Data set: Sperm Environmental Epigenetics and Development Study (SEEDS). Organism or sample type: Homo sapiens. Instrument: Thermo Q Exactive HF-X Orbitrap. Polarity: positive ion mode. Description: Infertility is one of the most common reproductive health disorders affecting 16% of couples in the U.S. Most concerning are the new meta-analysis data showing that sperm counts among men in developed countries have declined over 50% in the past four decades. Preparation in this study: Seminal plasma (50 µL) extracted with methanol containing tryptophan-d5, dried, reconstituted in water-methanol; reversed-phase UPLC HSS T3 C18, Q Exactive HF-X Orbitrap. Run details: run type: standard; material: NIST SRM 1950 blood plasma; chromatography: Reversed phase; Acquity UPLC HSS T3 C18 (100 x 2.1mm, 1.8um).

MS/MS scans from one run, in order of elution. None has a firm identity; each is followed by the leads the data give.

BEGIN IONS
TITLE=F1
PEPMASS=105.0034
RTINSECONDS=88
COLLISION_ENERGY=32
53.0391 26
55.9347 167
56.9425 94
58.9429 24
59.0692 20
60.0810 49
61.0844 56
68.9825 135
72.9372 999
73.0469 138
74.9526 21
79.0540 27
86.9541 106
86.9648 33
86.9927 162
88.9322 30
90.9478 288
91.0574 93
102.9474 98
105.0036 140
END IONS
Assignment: Reads as inorganic or metal-containing ion. Estimated probability 0.80. The spectrum may be mixed.

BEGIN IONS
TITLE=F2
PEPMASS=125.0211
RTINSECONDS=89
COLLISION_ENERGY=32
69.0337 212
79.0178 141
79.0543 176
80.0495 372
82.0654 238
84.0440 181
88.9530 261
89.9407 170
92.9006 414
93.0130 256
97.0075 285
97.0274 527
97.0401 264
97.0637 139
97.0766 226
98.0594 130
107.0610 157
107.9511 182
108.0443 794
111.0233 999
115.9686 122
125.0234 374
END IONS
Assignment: Precursor loses CO to 97.0274. By mass alone: 69.0337 C4H5O+. No confident formula. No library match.

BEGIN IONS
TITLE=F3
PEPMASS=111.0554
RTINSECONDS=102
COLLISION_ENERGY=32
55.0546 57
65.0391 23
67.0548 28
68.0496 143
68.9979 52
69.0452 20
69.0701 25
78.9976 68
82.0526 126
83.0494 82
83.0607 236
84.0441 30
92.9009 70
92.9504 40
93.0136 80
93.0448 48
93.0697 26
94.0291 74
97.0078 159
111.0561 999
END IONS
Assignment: Precursor loses NH3 to 94.0291, CO to 83.0607, HNCO to 68.0496. Likely formula C5H6N2O ([M+H]+, ion C5H7N2O+). Estimated probability 0.80. The spectrum may be mixed.
Structure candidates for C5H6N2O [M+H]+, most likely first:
- Imidazole-4-acetaldehyde, O=CCc1c[nH]cn1 (17%)
- none of these (83%)

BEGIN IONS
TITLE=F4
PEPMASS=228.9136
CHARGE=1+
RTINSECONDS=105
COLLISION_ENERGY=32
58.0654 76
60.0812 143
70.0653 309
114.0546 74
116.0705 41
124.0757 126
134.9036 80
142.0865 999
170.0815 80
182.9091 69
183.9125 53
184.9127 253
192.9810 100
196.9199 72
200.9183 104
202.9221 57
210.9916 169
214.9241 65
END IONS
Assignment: No confident formula. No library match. The spectrum may be mixed.

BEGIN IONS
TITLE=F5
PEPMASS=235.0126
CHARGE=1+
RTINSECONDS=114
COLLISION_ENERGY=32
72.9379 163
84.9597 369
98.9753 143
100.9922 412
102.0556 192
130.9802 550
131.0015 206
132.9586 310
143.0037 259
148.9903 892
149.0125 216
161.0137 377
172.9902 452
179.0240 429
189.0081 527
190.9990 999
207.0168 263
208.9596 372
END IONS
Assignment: Precursor loses CH2O2 to 189.0081. By mass alone: 102.0556 C4H8NO2+. No confident formula. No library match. The spectrum may be mixed.

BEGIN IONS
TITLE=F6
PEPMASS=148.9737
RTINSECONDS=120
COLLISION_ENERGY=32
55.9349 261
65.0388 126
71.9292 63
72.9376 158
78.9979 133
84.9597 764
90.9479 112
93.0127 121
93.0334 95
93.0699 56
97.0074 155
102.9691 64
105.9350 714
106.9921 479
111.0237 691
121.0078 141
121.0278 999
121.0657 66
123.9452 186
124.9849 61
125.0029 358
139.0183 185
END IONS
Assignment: No confident formula. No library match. The spectrum may be mixed.

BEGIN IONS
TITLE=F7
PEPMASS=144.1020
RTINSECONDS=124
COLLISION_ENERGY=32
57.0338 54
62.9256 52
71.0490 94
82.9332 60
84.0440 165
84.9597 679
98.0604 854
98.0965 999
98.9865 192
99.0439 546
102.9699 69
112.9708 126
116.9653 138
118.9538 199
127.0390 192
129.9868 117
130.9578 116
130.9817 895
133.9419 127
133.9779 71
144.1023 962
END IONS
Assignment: Precursor loses C2H7N to 99.0439, CH2O2 to 98.0965, C2H6O to 98.0604. Peaks explained: 99.0439 C5H7O2+, 98.0965 C6H12N+, 98.0604 C5H8NO+. Composition C7H14NO2+; not identified further. The spectrum may be mixed.

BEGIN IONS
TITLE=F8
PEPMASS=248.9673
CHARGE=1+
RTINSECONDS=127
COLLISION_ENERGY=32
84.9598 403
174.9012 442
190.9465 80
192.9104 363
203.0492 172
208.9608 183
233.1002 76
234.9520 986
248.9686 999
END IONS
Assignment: Reads as inorganic or metal-containing ion. Estimated probability 0.80. The spectrum may be mixed.

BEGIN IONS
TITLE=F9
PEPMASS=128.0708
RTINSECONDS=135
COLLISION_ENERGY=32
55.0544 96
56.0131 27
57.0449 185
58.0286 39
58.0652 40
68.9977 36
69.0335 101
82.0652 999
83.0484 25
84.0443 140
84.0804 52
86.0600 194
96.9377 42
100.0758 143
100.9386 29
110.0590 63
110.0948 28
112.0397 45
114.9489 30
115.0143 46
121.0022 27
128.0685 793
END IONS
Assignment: Precursor loses CH2O2 to 82.0652. By mass alone: 100.0758 C5H10NO+, 86.0600 C4H8NO+, 84.0804 C5H10N+, 84.0443 C4H6NO+, 82.0652 C5H8N+, 69.0335 C4H5O+, 55.0544 C4H7+. Candidate ion formulas, none certain: C6H10NO2+, score 0.91. If right, neutral C6H9NO2, [M+H]+. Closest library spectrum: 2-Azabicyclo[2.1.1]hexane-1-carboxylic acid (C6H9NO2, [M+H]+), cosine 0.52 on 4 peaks; too weak to name it. The spectrum may be mixed.

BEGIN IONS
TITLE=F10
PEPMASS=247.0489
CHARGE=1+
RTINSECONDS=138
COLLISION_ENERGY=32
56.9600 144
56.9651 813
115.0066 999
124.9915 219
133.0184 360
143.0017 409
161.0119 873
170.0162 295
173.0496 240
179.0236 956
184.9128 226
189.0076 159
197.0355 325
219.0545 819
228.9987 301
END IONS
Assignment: Precursor loses CO to 219.0545, C2H2O3 to 173.0496, C5H8O4 to 115.0066. No confident formula. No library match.

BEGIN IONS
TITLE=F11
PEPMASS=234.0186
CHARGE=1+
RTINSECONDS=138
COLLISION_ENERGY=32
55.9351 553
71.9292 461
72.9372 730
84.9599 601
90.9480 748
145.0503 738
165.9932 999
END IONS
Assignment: Reads as inorganic or metal-containing ion. Estimated probability 0.65. The spectrum may be mixed.

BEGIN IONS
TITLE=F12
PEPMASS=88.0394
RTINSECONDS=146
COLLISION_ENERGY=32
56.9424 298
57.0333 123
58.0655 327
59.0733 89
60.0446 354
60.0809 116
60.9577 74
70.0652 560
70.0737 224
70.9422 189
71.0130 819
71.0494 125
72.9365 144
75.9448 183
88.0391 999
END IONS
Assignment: Precursor loses NH3 to 71.0130, CO to 60.0446. Fragments: 71.0130 C3H3O2+, 60.0446 C2H6NO+. Likely formula C3H5NO2 ([M+H]+, ion C3H6NO2+). The spectrum may be mixed.

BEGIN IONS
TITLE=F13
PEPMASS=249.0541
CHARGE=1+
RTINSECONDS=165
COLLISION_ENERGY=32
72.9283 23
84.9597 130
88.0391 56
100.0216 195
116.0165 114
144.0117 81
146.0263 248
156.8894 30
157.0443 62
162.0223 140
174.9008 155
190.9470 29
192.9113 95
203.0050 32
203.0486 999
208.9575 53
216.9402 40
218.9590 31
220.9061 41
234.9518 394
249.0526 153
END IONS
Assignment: Precursor loses CH2O2 to 203.0486. Likely formula C8H12N2O5S ([M+H]+, ion C8H13N2O5S+). This scan alone may not settle the call. Estimated probability 0.92.
Structure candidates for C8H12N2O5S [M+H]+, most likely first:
- CC1(C(=O)O)NC(C(=O)NCC(=O)O)CS1 (in silico) (16%)
- O=C(O)CNC(=O)C1CSCC(C(=O)O)N1 (in silico) (3%)
- none of these (81%)

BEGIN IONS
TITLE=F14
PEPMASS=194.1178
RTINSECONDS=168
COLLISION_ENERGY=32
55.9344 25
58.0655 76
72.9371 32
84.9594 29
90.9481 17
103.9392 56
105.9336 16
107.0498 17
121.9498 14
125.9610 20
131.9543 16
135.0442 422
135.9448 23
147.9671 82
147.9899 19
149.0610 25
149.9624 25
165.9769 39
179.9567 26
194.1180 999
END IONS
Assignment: Precursor loses C3H9N to 135.0442. Likely formula C11H15NO2 ([M+H]+, ion C11H16NO2+). Estimated probability 0.80.

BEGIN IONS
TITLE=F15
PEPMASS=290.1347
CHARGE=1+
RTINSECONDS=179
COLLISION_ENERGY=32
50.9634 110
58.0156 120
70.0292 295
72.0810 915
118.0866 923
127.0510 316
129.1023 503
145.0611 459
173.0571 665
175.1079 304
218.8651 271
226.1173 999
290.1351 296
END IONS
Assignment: Likely formula C11H19N3O6 ([M+H]+, ion C11H20N3O6+). Estimated probability 0.97.
Structure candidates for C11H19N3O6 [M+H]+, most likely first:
- Asp-Gly-Val, CC(C)C(NC(=O)CNC(=O)C(N)CC(=O)O)C(=O)O (43%)
- none of these (57%)
